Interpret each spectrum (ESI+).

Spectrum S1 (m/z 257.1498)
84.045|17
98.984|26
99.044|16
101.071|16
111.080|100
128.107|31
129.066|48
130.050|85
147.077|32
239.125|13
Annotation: Likely formula C12H20N2O4 ([M+H]+, ion C12H21N2O4+). Class: Carboxylic acids and derivatives. Retention time: 1.2 min.
Chance of each structure for C12H20N2O4 [M+H]+: 0.17 N(2)-[(2E)-3-methylhex-2-enoyl]-glutamine, CCCC(C)=CC(=O)NC(CCC(N)=O)C(=O)O; 0.06 5-amino-2-(hept-2-enoylamino)-5-oxopentanoic acid, CCCCC=CC(=O)NC(CCC(N)=O)C(=O)O (in silico); 0.77 something else
Annotated peaks: 147.077: C5H11N2O3+; 130.050: C5H8NO3+; 129.066: C5H9N2O2+; 128.107: C7H14NO+; 111.080: C7H11O+; 101.071: C4H9N2O+; 99.044: C5H7O2+; 84.045: C4H6NO+

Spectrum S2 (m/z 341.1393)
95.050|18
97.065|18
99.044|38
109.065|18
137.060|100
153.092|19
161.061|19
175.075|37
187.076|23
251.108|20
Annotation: Best ion formula, uncertain: C20H21O5+. A better scan would help confirm this. Retention time: 3.2 min.
Annotated peaks: 251.108: C17H15O2+ loss of C3H6O3; 187.076: C12H11O2+; 175.075: C11H11O2+; 161.061: C10H9O2+; 153.092: C9H13O2+; 137.060: C8H9O2+; 109.065: C7H9O+; 99.044: C5H7O2+; 97.065: C6H9O+; 95.050: C6H7O+

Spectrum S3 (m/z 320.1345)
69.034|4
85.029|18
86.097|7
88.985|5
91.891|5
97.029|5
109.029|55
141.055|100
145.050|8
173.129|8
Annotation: Likely Methoxybenzenediol + O-Hex, COc1cc(O)ccc1OC1OC(CO)C(O)C(O)C1O or a close isomer (C13H18O8, [M+NH4]+). Retention time: 0.5 min.
Chance of each structure for C13H18O8 [M+NH4]+: 0.06 COc1c(O)cccc1OC1OC(CO)C(O)C(O)C1O; 0.05 Methoxybenzenediol + O-Hex, COc1cc(O)ccc1OC1OC(CO)C(O)C(O)C1O; 0.03 COc1ccc(O)c(OC2OC(CO)C(O)C(O)C2O)c1; 0.86 something else
Annotated peaks: 145.050: C6H9O4+; 141.055: C7H9O3+; 109.029: C6H5O2+; 97.029: C5H5O2+; 85.029: C4H5O2+; 69.034: C4H5O+

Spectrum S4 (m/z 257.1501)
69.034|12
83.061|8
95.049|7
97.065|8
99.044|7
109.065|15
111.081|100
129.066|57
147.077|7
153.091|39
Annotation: Likely formula C12H20N2O4 ([M+H]+, ion C12H21N2O4+). Class: Carboxylic acids and derivatives. Retention time: 2.7 min.
Chance of each structure for C12H20N2O4 [M+H]+: 0.17 N(2)-[(2E)-3-methylhex-2-enoyl]-glutamine, CCCC(C)=CC(=O)NC(CCC(N)=O)C(=O)O; 0.83 something else
Annotated peaks: 153.091: C9H13O2+; 147.077: C5H11N2O3+; 129.066: C5H9N2O2+; 111.081: C7H11O+; 109.065: C7H9O+; 99.044: C5H7O2+; 97.065: C6H9O+; 95.049: C6H7O+; 83.061: C4H7N2+; 69.034: C4H5O+

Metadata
Organism: Homo sapiens
Instrument: Q Exactive
Study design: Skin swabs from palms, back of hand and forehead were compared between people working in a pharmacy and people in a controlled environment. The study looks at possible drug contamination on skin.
Material: skin swab
Title: Pharm vs Control Skin study
Accession: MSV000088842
